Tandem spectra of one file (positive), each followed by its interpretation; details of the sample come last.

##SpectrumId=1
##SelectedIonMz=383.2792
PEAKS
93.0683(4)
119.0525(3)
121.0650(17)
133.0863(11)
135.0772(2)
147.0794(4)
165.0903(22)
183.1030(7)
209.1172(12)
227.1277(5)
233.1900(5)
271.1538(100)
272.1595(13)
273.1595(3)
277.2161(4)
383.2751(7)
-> [M+H]+ of C22H38O5; best candidate, uncertain: Triton X-45(n=4), CC(C)(C)CC(C)(C)c1ccc(OCCOCCOCCOCCO)cc1. Class: Benzene and substituted derivatives. Confidence 0.69. It comes off at 5.5 min.
Structure candidates for C22H38O5 [M+H]+, most likely first: Triton X-45(n=4), CC(C)(C)CC(C)(C)c1ccc(OCCOCCOCCOCCO)cc1 (0.69); CCCCCC(C)(C)c1ccc(OCCOCCOCCOCCO)cc1 (0.04); none of these (0.27)
Peaks: m/z 383.2751 C22H39O5+ (precursor); m/z 271.1538 C14H23O5+; m/z 233.1900 C16H25O+; m/z 227.1277 C12H19O4+; m/z 209.1172 C12H17O3+; m/z 165.0903 C10H13O2+; m/z 147.0794 C10H11O+; m/z 121.0650 C8H9O+

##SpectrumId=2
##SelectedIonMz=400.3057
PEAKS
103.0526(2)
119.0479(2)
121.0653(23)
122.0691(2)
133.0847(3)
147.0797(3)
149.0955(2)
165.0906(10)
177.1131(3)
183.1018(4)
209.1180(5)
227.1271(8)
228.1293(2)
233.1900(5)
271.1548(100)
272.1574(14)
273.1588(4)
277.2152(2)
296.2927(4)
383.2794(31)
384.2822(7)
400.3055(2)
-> [M+NH4]+ of C22H38O5; best candidate, uncertain: Triton X-45(n=4), CC(C)(C)CC(C)(C)c1ccc(OCCOCCOCCOCCO)cc1. Class: Benzene and substituted derivatives. Confidence 0.67. It comes off at 5.6 min.
Structure candidates for C22H38O5 [M+NH4]+, most likely first: Triton X-45(n=4), CC(C)(C)CC(C)(C)c1ccc(OCCOCCOCCOCCO)cc1 (0.67); CCCCCC(C)(C)c1ccc(OCCOCCOCCOCCO)cc1 (0.03); none of these (0.30)
Peaks: m/z 400.3055 C22H42NO5+ (precursor); m/z 383.2794 C22H39O5+; m/z 271.1548 C14H23O5+; m/z 227.1271 C12H19O4+; m/z 209.1180 C12H17O3+; m/z 165.0906 C10H13O2+; m/z 121.0653 C8H9O+

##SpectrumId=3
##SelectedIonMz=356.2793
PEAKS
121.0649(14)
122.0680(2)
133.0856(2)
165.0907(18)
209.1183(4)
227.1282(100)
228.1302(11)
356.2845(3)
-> [M+NH4]+ of C20H34O4; best candidate, uncertain: CC(C)(C)CC(C)(C)c1ccc(OCCOCCOCCO)cc1. Class: Benzene and substituted derivatives. Confidence 0.63. It comes off at 5.6 min.
Structure candidates for C20H34O4 [M+NH4]+, most likely first: CC(C)(C)CC(C)(C)c1ccc(OCCOCCOCCO)cc1 (0.63); CCCCCC(C)(C)c1ccc(OCCOCCOCCO)cc1 (0.06); none of these (0.31)
Peaks: m/z 227.1282 C12H19O4+; m/z 165.0907 C10H13O2+; m/z 121.0649 C8H9O+

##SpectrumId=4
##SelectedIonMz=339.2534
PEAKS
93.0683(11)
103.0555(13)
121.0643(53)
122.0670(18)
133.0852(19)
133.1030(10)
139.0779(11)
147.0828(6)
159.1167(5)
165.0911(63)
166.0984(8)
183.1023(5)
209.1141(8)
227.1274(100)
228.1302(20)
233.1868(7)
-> [M+H]+ of C20H34O4; best candidate, uncertain: CC(C)(C)CC(C)(C)c1ccc(OCCOCCOCCO)cc1. Confidence 0.67. It comes off at 5.6 min.
Structure candidates for C20H34O4 [M+H]+, most likely first: CC(C)(C)CC(C)(C)c1ccc(OCCOCCOCCO)cc1 (0.67); CCCCCC(C)(C)c1ccc(OCCOCCOCCO)cc1 (0.03); none of these (0.30)
Peaks: m/z 227.1274 C12H19O4+; m/z 183.1023 C10H15O3+; m/z 165.0911 C10H13O2+; m/z 159.1167 C12H15+; m/z 121.0643 C8H9O+

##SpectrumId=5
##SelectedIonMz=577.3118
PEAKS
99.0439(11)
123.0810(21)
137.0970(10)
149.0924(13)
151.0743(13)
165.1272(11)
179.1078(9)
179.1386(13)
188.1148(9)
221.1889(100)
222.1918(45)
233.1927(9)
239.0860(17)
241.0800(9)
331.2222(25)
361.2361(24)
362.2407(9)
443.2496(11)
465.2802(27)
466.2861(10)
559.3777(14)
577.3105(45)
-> By mass alone: 137.0970 C9H13O+, 123.0810 C8H11O+. It comes off at 5.6 min.

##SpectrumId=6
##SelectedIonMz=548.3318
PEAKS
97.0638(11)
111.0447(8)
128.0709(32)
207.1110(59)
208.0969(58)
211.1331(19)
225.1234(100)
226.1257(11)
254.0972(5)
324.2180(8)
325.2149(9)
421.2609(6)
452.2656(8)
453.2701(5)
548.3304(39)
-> By mass alone: 128.0709 C6H10NO2+, 111.0447 C6H7O2+. It comes off at 5.7 min.

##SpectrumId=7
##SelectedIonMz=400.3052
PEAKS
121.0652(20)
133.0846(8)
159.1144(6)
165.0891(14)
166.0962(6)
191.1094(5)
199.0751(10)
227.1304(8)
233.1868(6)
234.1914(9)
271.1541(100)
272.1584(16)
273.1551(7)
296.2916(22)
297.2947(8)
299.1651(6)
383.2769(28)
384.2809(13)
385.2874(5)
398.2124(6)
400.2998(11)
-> Losses from the precursor: NH3 to 383.2769. By mass alone: 121.0652 C8H9O+. Ranked ion formulas (unconfirmed): C22H42NO5+ (score 0.46, explains 37%). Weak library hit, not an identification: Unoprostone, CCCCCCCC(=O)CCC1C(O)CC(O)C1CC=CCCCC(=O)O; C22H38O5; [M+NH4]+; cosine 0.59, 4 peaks. It comes off at 5.7 min.

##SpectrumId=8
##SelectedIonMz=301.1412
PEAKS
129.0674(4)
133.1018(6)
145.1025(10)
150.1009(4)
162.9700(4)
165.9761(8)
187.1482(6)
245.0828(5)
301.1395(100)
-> Best ion formula, uncertain: C16H22NaO4+. It comes off at 6.1 min.

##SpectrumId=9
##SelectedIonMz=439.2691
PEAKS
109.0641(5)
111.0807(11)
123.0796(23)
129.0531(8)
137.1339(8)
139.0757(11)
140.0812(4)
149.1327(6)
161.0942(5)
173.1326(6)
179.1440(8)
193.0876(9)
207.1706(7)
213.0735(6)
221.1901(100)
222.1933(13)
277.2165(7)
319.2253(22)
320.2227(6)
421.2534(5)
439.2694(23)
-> Best ion formula, uncertain: C24H39O7+. Confidence 0.64. It comes off at 6.6 min.
Peaks: m/z 439.2694 C24H39O7+ (precursor); m/z 319.2253 C20H31O3+; m/z 277.2165 C18H29O2+; m/z 221.1901 C15H25O+; m/z 179.1440 C12H19O+; m/z 173.1326 C13H17+; m/z 149.1327 C11H17+; m/z 139.0757 C8H11O2+; m/z 123.0796 C8H11O+; m/z 111.0807 C7H11O+; m/z 109.0641 C7H9O+

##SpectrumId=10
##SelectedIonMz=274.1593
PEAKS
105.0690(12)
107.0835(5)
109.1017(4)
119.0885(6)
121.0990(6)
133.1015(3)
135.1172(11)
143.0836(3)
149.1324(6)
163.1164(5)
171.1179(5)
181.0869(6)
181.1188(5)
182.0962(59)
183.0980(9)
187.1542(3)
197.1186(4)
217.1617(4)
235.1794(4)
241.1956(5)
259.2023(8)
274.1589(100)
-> C20H20N+; most likely C20H19N as [M+H]+. No structure assigned. A better scan would help confirm this. Confidence 0.76. It comes off at 6.9 min.
Peaks: m/z 274.1589 C20H20N+ (precursor); m/z 182.0962 C13H12N+; m/z 171.1179 C13H15+; m/z 135.1172 C10H15+; m/z 133.1015 C10H13+; m/z 109.1017 C8H13+; m/z 105.0690 C8H9+

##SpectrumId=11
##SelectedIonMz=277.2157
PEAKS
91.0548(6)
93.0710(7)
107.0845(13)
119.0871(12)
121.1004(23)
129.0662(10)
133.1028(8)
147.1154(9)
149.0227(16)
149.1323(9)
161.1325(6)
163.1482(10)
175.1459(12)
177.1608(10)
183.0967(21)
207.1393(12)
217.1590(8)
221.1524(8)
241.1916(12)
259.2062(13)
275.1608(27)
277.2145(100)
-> Composition C18H29O2+; not identified further. It comes off at 6.9 min.

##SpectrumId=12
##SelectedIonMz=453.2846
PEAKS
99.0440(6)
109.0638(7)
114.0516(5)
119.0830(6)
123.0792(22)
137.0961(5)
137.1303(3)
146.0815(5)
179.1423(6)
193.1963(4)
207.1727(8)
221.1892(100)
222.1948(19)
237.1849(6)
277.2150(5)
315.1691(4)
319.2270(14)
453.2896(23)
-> Best ion formula, uncertain: C25H41O7+. Confidence 0.51. It comes off at 6.9 min.
Peaks: m/z 453.2896 C25H41O7+ (precursor); m/z 319.2270 C20H31O3+; m/z 277.2150 C18H29O2+; m/z 237.1849 C15H25O2+; m/z 221.1892 C15H25O+; m/z 193.1963 C14H25+; m/z 179.1423 C12H19O+; m/z 137.0961 C9H13O+; m/z 109.0638 C7H9O+; m/z 99.0440 C5H7O2+

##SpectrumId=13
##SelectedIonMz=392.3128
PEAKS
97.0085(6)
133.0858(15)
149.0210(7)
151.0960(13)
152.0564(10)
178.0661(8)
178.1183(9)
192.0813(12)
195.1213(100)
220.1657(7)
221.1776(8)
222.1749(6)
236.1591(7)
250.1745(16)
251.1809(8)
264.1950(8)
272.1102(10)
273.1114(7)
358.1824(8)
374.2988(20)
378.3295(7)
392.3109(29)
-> Ranked ion formulas (unconfirmed): C19H42N3O5+ (score 0.85, explains 67%). If right, neutral C19H41N3O5, [M+H]+. Assuming C19H42N3O5+: fragments: 374.2988 C19H40N3O4+, 264.1950 C16H26NO2+, 250.1745 C10H24N3O4+, 236.1591 C9H22N3O4+, 220.1657 C9H22N3O3+, 178.1183 C6H16N3O3+, 151.0960 C6H15O4+. It comes off at 7.4 min.

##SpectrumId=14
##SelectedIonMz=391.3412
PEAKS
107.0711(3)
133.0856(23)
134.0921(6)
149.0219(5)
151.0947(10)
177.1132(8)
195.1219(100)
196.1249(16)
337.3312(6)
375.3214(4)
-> [M+H]+ of C22H46O5; a weak lead is 2-[2-[2-(2-tetradecoxyethoxy)ethoxy]ethoxy]ethanol, CCCCCCCCCCCCCCOCCOCCOCCOCCO or something close to it. Class: Organooxygen compounds. Confidence 0.59. It comes off at 7.9 min.
Structure candidates for C22H46O5 [M+H]+, most likely first: 2-[2-[2-(2-tetradecoxyethoxy)ethoxy]ethoxy]ethanol, CCCCCCCCCCCCCCOCCOCCOCCOCCO (0.59); none of these (0.41)
Peaks: m/z 195.1219 C8H19O5+

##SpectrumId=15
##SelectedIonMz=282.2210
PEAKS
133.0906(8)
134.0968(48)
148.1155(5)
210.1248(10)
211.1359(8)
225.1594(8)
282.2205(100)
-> C20H28N+; most likely C20H27N as [M+H]+. No structure assigned. Class: Benzene and substituted derivatives. A better scan would help confirm this. Confidence 0.90. It comes off at 8.5 min.
Structure candidates for C20H27N [M+H]+, most likely first: N-phenyl-4-(2,4,4-trimethylpentan-2-yl)aniline, CC(C)(C)CC(C)(C)c1ccc(Nc2ccccc2)cc1 (0.29); DBDPA, CC(C)(C)c1ccc(Nc2ccc(C(C)(C)C)cc2)cc1 (0.03); none of these (0.68)
Peaks: m/z 282.2205 C20H28N+ (precursor); m/z 211.1359 C15H17N+•; m/z 134.0968 C9H12N+

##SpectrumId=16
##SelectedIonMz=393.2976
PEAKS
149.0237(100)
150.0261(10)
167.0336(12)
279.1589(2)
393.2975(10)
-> C22H42NaO4+; most likely C22H42O4 as [M+Na]+. No structure assigned. It comes off at 10.0 min.

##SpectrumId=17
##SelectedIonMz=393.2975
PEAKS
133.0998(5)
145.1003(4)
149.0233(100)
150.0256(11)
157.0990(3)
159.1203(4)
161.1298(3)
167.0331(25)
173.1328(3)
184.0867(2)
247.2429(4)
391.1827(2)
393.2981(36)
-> C22H42NaO4+; most likely C22H42O4 as [M+Na]+. No structure assigned. It comes off at 10.1 min.

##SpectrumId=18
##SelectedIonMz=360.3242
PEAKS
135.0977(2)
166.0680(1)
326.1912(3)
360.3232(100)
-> Composition C22H43NNaO+; not identified further. This ion alone may not settle the call. It comes off at 10.1 min.

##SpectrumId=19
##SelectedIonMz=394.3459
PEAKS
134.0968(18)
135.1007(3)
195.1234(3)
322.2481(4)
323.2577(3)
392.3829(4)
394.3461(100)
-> Likely DODPA, CC(C)(C)CC(C)(C)c1ccc(Nc2ccc(C(C)(C)CC(C)(C)C)cc2)cc1 (C28H43N, [M+H]+). Class: Benzene and substituted derivatives. A better scan would help confirm this. Confidence 0.76. It comes off at 11.0 min.
Structure candidates for C28H43N [M+H]+, most likely first: DODPA, CC(C)(C)CC(C)(C)c1ccc(Nc2ccc(C(C)(C)CC(C)(C)C)cc2)cc1 (0.76); CCC(C)CC(C)(C)c1ccc(Nc2ccc(C(C)(C)CC(C)(C)C)cc2)cc1 (0.07); none of these (0.17)
Peaks: m/z 394.3461 C28H44N+ (precursor); m/z 134.0968 C9H12N+

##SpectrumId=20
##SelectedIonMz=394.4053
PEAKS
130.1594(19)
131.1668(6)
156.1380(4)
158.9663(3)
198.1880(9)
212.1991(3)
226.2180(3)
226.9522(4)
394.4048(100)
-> Composition C26H52NO+; not identified further. A better scan would help confirm this. Confidence 0.92. It comes off at 11.5 min.
Structure candidates for C26H51NO [M+H]+, most likely first: N-octyloctadec-9-enamide, CCCCCCCCC=CCCCCCCCC(=O)NCCCCCCCC (0.27); N,N-dibutyloctadec-9-enamide, CCCCCCCCC=CCCCCCCCC(=O)N(CCCC)CCCC (0.12); N-butyldocos-13-enamide, CCCCCCCCC=CCCCCCCCCCCCC(=O)NCCCC (0.03); N,N-dibutyloctadec-2-enamide, CCCCCCCCCCCCCCCC=CC(=O)N(CCCC)CCCC (0.03); none of these (0.55)
Peaks: m/z 394.4048 C26H52NO+ (precursor); m/z 226.2180 C14H28NO+; m/z 156.1380 C9H18NO+; m/z 130.1594 C8H20N+

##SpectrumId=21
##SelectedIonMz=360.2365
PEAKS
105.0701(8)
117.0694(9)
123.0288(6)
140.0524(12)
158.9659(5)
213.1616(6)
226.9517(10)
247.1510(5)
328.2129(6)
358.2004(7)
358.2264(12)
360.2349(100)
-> Best ion formula, uncertain: C22H34NOS+. It comes off at 12.2 min.

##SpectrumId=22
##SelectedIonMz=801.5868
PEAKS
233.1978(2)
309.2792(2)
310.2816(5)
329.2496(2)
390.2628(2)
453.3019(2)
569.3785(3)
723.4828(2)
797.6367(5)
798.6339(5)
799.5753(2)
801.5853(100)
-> Best ion formula, uncertain: C46H82NaO9+. This ion alone may not settle the call. It comes off at 12.3 min.

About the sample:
Sample origin: Cyanobacteria
Instrument: maXis
Dataset: Cyanobacteria Plate 32 33 34
